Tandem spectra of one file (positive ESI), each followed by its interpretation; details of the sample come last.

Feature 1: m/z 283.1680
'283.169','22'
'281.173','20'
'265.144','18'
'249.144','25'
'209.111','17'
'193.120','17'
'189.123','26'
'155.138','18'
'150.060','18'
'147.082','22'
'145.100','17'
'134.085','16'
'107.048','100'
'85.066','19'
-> Tentative composition C19H23O2+. A better scan would help confirm this. Much of the strong signal is not assigned to this ion. RT 230 s.

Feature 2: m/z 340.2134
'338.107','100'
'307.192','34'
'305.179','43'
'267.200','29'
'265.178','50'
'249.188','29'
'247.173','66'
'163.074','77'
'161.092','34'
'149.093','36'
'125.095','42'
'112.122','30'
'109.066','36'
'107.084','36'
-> No formula scored well. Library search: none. RT 212 s.

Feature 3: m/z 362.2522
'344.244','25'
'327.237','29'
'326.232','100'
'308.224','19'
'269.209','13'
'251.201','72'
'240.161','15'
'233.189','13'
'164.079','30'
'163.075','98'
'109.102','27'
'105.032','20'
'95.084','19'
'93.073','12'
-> Precursor loses 2 H2O to 326.232. Tentative formulas, best first: C18H36NO6+ (59% of fragment height). The first would be C18H35NO6 as [M+H]+. Assuming C18H36NO6+: peaks explained: 344.244 C18H34NO5+, 326.232 C18H32NO4+, 308.224 C18H30NO3+, 251.201 C16H27O2+, 233.189 C16H25O+, 163.075 C10H11O2+, 109.102 C8H13+, 105.032 C7H5O+. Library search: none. RT 219 s.

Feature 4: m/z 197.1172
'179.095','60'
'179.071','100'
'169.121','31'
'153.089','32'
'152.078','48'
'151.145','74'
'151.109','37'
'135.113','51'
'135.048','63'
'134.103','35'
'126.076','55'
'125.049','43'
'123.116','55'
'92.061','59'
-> Composition C11H17O3+; not identified further. A better scan would help confirm this. Much of the strong signal is not assigned to this ion. RT 232 s.

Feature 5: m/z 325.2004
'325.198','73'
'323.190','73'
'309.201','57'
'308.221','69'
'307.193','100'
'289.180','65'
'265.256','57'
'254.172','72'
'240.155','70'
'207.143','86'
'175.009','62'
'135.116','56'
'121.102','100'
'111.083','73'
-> Tentative composition C18H29O5+. A better scan would help confirm this. Much of the strong signal is not assigned to this ion. RT 233 s.

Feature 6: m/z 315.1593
'298.203','5'
'298.152','10'
'297.149','13' "C19H21O3+"
'281.174','11'
'279.138','25' "C19H19O2+"
'251.105','9'
'238.096','9'
'237.092','8' "C16H13O2+"
'223.076','15'
'211.076','8' "C14H11O2+"
'151.067','5'
'150.063','11'
'149.060','100' "C9H9O2+"
'105.033','18' "C7H5O+"
-> Likely Platyphyllonol, O=C(CCc1ccc(O)cc1)CC(O)CCc1ccc(O)cc1 or a close isomer (C19H22O4, [M+H]+). Likely class: Diarylheptanoids. A better scan would help confirm this. (p = 0.78). RT 203 s.
Chance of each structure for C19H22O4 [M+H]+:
Platyphyllonol, O=C(CCc1ccc(O)cc1)CC(O)CCc1ccc(O)cc1 33%
other 67%

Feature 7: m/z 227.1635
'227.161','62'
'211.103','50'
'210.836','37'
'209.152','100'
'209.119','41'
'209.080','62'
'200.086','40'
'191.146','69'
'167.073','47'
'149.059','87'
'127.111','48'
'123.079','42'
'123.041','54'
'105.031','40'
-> Precursor loses H2O to 209.152. No formula scored well. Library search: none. RT 173 s.

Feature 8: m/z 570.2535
'408.172','11'
'361.160','16'
'309.163','10' "C24H21+"
'307.146','12' "C24H19+"
'267.123','44' "C14H19O5+"
'251.127','18' "C14H19O4+"
'250.115','16'
'249.114','100' "C14H17O4+"
'221.110','11'
'219.104','10' "C16H13N+•"
'212.101','10'
'211.096','32' "C11H15O4+"
'193.087','14' "C11H13O3+"
'167.071','14' "C9H11O3+"
-> Likely Lyoniside, COc1cc(C2c3c(cc(OC)c(O)c3OC)CC(CO)C2COC2OCC(O)C(O)C2O)cc(OC)c1O or a close isomer (C27H36O12, [M+NH4]+). (p = 0.74). RT 175 s.
Chance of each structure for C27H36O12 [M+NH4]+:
Lyoniside, COc1cc(C2c3c(cc(OC)c(O)c3OC)CC(CO)C2COC2OCC(O)C(O)C2O)cc(OC)c1O 9%
COc1cc(C2c3c(cc(OC)c(OC4OCC(O)C(O)C4O)c3OC)CC(CO)C2CO)cc(OC)c1O 6%
other 85%

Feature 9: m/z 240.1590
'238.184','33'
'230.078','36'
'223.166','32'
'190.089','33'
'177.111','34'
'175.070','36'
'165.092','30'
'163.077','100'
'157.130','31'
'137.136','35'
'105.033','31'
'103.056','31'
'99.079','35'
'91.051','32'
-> Tentative composition C13H22NO3+. Much of the strong signal is not assigned to this ion. RT 231 s.

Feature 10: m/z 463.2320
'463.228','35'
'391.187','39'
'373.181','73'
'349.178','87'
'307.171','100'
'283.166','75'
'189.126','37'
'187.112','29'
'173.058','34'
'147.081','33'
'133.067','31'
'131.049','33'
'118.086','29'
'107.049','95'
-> Tentative composition C25H35O8+. RT 228 s.

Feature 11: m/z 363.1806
'327.218','9'
'327.159','33' "C20H23O4+"
'296.135','10'
'295.134','18' "C19H19O3+"
'203.106','9' "C13H15O2+"
'189.089','8'
'181.050','7' "C9H9O4+"
'171.079','7'
'167.072','7'
'163.075','47' "C10H11O2+"
'151.073','7'
'138.063','8'
'137.060','100' "C8H9O2+"
'133.065','12' "C9H9O+"
-> Likely Secoisolariciresinol, COc1cc(CC(CO)C(CO)Cc2ccc(O)c(OC)c2)ccc1O (C20H26O6, [M+H]+). (p = 0.86). RT 182 s.
Chance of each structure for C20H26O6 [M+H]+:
Secoisolariciresinol, COc1cc(CC(CO)C(CO)Cc2ccc(O)c(OC)c2)ccc1O 86%
other 14%

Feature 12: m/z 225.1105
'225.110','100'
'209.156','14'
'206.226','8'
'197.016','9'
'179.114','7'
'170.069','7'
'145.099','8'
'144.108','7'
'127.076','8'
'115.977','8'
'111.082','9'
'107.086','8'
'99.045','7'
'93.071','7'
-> Tentative composition C10H18NaO4+. The call may need more than this one scan. RT 214 s.

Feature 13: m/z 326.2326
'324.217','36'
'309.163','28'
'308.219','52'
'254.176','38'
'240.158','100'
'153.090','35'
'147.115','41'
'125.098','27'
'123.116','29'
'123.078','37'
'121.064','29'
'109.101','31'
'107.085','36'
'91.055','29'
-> Composition C18H32NO4+; not identified further. A better scan would help confirm this. RT 230 s.

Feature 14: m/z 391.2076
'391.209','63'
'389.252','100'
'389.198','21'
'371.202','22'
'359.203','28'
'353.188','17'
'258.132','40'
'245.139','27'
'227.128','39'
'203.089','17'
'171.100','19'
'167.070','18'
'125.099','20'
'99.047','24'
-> Precursor loses HF to 371.202. No formula scored well. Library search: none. RT 225 s.

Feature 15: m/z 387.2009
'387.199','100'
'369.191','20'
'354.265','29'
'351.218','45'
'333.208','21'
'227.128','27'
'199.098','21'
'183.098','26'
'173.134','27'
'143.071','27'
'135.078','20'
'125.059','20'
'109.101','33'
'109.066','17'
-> Tentative composition C19H31O8+. Another ion of the same compound would help confirm this. RT 238 s.

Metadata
Organism: Homo sapiens
Instrument: maXis
Preparation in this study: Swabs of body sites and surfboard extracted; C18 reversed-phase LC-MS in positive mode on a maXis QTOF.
Material: skin swab: Ear
Method: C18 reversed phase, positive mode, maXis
Project: Surferbiome Ireland
Tags: surfer, american gut
